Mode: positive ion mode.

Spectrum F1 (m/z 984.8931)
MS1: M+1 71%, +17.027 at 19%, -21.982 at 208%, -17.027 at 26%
> mz:691.6585 relInt:38.2
> mz:689.6456 relInt:24.6 annotation:C45H85O4+
> mz:685.6105 relInt:21.7
> mz:666.5997 relInt:40.2 annotation:C45H78O3+•
> mz:663.6290 relInt:37.4 annotation:C43H83O4+
> mz:599.5023 relInt:29.0
> mz:402.3569 relInt:56.8
> mz:401.3546 relInt:67.1
> mz:385.3309 relInt:75.8
> mz:384.3269 relInt:100.0 annotation:C26H42NO+
> mz:161.1333 relInt:25.3 annotation:C12H17+
> mz:121.1017 relInt:21.3 annotation:C9H13+
> mz:109.1017 relInt:43.1 annotation:C8H13+
> mz:105.0704 relInt:30.6 annotation:C8H9+
> mz:97.1019 relInt:32.1 annotation:C7H13+
> mz:95.0861 relInt:53.2 annotation:C7H11+
> mz:93.0707 relInt:21.6 annotation:C7H9+
> mz:91.0549 relInt:21.2 annotation:C7H7+
> mz:85.1018 relInt:21.6 annotation:C6H13+
> mz:83.0862 relInt:26.8 annotation:C6H11+
> mz:81.0704 relInt:38.2 annotation:C6H9+
> mz:71.0863 relInt:29.9 annotation:C5H11+
Assignment: Best ion formula, uncertain: C63H118NO6+. A better scan would help confirm this. Eluted at 986 s.

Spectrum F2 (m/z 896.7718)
> mz:623.5917 relInt:64.2
> mz:622.5877 relInt:71.5
> mz:621.5846 relInt:20.2 annotation:C40H77O4+
> mz:601.5198 relInt:41.6 annotation:C39H69O4+
> mz:599.5087 relInt:29.4
> mz:597.4869 relInt:27.1
> mz:595.5557 relInt:29.8
> mz:594.5540 relInt:42.6
> mz:553.5108 relInt:24.5
> mz:552.5074 relInt:31.4
> mz:301.6804 relInt:21.5
> mz:123.1173 relInt:27.6 annotation:C9H15+
> mz:121.1017 relInt:28.6 annotation:C9H13+
> mz:109.1018 relInt:68.4 annotation:C8H13+
> mz:97.1016 relInt:38.2 annotation:C7H13+
> mz:95.0861 relInt:100.0 annotation:C7H11+
> mz:85.1018 relInt:56.2 annotation:C6H13+
> mz:83.0862 relInt:50.7 annotation:C6H11+
> mz:81.0706 relInt:85.9 annotation:C6H9+
> mz:71.0862 relInt:73.7 annotation:C5H11+
> mz:69.0706 relInt:39.2 annotation:C5H9+
> mz:67.0550 relInt:50.7 annotation:C5H7+
Assignment: Best ion formula, uncertain: C57H102NO6+. The spectrum may be mixed. Eluted at 981 s.

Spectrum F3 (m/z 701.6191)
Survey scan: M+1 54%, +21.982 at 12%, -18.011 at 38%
> mz:665.6018 relInt:13.3 annotation:C44H77N2O2+ (loss of 2 H2O)
> mz:401.3535 relInt:49.1 annotation:C26H45N2O+
> mz:384.3264 relInt:100.0 annotation:C26H42NO+
> mz:355.3010 relInt:9.9 annotation:C25H39O+
> mz:145.1015 relInt:3.9
> mz:135.1174 relInt:3.5
> mz:131.0858 relInt:11.6 annotation:C10H11+
> mz:123.1171 relInt:4.8 annotation:C9H15+
> mz:122.0968 relInt:3.2
> mz:121.1012 relInt:3.4
> mz:117.0702 relInt:8.0 annotation:C9H9+
> mz:109.1013 relInt:6.1 annotation:C8H13+
> mz:105.0705 relInt:17.5 annotation:C8H9+
> mz:97.1017 relInt:7.4 annotation:C7H13+
> mz:95.0860 relInt:10.5 annotation:C7H11+
> mz:83.0861 relInt:8.9 annotation:C6H11+
> mz:81.0704 relInt:8.5 annotation:C6H9+
> mz:71.0862 relInt:4.9 annotation:C5H11+
> mz:69.0706 relInt:5.7 annotation:C5H9+
> mz:67.0548 relInt:5.7 annotation:C5H7+
> mz:60.9359 relInt:4.9
> mz:57.0707 relInt:6.0 annotation:C4H9+
Assignment: Best ion formula, uncertain: C44H81N2O4+. Eluted at 987 s.
Ranked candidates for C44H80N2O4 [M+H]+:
- CCCCCCC(O)CCCCCCCCCCC(=O)NCc1cccc(CNC(=O)CCCCCCCCCCC(O)CCCCCC)c1 0.32
- other 0.68

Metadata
Organism: Danio rerio
MS platform: Thermo Q Exactive HF-X Orbitrap
Preparation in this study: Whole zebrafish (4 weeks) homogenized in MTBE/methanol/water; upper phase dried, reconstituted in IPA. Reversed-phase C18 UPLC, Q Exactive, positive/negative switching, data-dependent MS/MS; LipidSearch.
Genotype: wild type
Method: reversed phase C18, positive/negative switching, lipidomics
Material: muscle
Time: 4 weeks
This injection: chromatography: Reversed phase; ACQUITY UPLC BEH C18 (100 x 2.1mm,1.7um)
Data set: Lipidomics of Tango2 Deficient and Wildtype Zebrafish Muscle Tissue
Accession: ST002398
